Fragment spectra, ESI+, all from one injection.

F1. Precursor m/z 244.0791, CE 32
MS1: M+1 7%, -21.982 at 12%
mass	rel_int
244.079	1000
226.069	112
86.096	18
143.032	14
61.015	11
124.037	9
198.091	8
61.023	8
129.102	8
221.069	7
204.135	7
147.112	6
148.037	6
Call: Tentatively N-Acetyl-D-Mannosamine, CC(=O)NC(C=O)C(O)C(O)C(O)CO (C8H15NO6, [M+Na]+). Eluted at 221 s.
Peaks:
86.096 C5H12N+
124.037 C4H7NNaO2+
143.032 C4H8NaO4+
226.069 C8H13NNaO5+ loss of H2O
244.079 precursor
Candidates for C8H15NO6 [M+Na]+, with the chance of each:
N-Acetyl-D-Mannosamine, CC(=O)NC(C=O)C(O)C(O)C(O)CO, p=0.67
N-acetylglucosamine, CC(=O)NC1C(O)OC(CO)C(O)C1O, p=0.07
none of these, p=0.26

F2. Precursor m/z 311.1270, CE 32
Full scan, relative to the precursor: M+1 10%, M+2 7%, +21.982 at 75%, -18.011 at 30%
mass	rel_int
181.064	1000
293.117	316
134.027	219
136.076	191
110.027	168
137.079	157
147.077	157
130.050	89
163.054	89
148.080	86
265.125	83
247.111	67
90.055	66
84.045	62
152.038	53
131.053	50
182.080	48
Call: Ion C11H23N2O6S+, likely [M+H]+ of C11H22N2O6S; structure open. A better scan would help confirm this. Eluted at 219 s.
Peaks:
84.045 C4H6NO+
90.055 C3H8NO2+
110.027 C2H8NO2S+
130.050 C5H8NO3+
131.053 C6H11OS+
134.027 C4H8NO2S+
136.076 C8H10NO+
147.077 C5H11N2O3+
148.080 C6H14NOS+
152.038 C4H10NO3S+
163.054 C5H11N2O2S+
181.064 C5H13N2O3S+
247.111 C10H19N2O3S+ loss of CH2O2 + H2O
293.117 C11H21N2O5S+ loss of H2O
Candidates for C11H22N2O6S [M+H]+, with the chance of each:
CC(C)(CO)C(O)C(=O)NCCC(=O)NCCS(=O)O (in silico), p=0.18
none of these, p=0.82

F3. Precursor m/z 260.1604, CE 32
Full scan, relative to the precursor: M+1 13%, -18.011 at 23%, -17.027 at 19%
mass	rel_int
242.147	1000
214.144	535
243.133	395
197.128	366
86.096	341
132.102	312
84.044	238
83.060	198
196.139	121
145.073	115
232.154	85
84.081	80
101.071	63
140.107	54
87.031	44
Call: Ion C11H22N3O4+, likely [M+H]+ of C11H21N3O4; structure open. Eluted at 219 s.
Peaks:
83.060 C4H7N2+
84.044 C4H6NO+
84.081 C5H10N+
86.096 C5H12N+
101.071 C4H9N2O+
132.102 C6H14NO2+
140.107 C8H14NO+
197.128 C10H17N2O2+ loss of CH5NO2
243.133 C11H19N2O4+ loss of NH3
Candidates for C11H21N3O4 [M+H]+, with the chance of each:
Gln-Ile, CCC(C)C(NC(=O)C(N)CCC(N)=O)C(=O)O, p=0.10
Gln-Leu, CC(C)CC(NC(=O)C(N)CCC(N)=O)C(=O)O, p=0.06
none of these, p=0.84

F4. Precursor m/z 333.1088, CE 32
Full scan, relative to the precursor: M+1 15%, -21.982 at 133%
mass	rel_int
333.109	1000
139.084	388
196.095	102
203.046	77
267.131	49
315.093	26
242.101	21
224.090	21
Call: Ion C11H22N2NaO6S+, likely [M+Na]+ of C11H22N2O6S; structure open. Likely class: Carboxylic acids and derivatives. Eluted at 220 s.
Peaks:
139.084 C5H12N2NaO+
196.095 C8H15NNaO3+
203.046 C5H12N2NaO3S+
224.090 C9H15NNaO4+
242.101 C9H17NNaO5+ loss of C2H5NOS
267.131 C11H20N2NaO4+ loss of H2O2S
333.109 precursor
Candidates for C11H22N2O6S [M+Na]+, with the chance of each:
CC(C)(CO)C(O)C(=O)NCCC(=O)NCCS(=O)O (in silico), p=0.22
none of these, p=0.78

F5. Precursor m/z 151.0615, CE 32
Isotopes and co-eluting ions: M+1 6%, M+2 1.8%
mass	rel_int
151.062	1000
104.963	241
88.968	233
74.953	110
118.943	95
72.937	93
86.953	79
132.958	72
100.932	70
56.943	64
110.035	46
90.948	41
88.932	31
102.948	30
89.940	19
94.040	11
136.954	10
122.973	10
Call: Likely inorganic or metal-containing ion. Eluted at 219 s.

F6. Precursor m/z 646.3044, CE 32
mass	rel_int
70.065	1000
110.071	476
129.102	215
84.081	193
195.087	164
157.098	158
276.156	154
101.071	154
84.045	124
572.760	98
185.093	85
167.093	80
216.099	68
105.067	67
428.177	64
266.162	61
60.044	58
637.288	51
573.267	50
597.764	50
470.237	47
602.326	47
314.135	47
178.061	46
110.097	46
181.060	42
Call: Tentative composition C26H44N7O12+. The call may need more than this one scan. Eluted at 219 s.
Peaks:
60.044 C2H6NO+
70.065 C4H8N+
84.045 C4H6NO+
84.081 C5H10N+
101.071 C4H9N2O+
105.067 C3H9N2O2+
110.071 C5H8N3+
110.097 C7H12N+
129.102 C6H13N2O+
157.098 C7H13N2O2+
167.093 C7H11N4O+
178.061 C8H8N3O2+
185.093 C8H13N2O3+
216.099 C9H10N7+
266.162 C12H20N5O2+
314.135 C13H20N3O6+

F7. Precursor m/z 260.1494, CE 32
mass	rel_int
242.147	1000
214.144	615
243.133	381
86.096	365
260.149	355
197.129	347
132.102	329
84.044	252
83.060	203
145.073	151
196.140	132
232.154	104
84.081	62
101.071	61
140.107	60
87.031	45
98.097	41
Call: Tentative composition C12H22NO5+. The spectrum may be mixed. Eluted at 218 s.

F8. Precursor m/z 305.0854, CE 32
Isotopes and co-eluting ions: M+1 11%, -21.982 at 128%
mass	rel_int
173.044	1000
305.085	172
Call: Ion C11H14N4NaO5+, likely [M+Na]+ of C11H14N4O5; structure open. A better scan would help confirm this. Eluted at 219 s.
Peaks:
173.044 C6H6N4NaO+
305.085 precursor

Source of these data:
Organism or sample type: Homo sapiens
Instrument: Thermo Q Exactive HF-X Orbitrap
Preparation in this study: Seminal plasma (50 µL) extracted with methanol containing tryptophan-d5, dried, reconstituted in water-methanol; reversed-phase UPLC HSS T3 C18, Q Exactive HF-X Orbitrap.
Clinical group: low semen quality
Material: seminal plasma
Birth outcome: Not-live birth
Sample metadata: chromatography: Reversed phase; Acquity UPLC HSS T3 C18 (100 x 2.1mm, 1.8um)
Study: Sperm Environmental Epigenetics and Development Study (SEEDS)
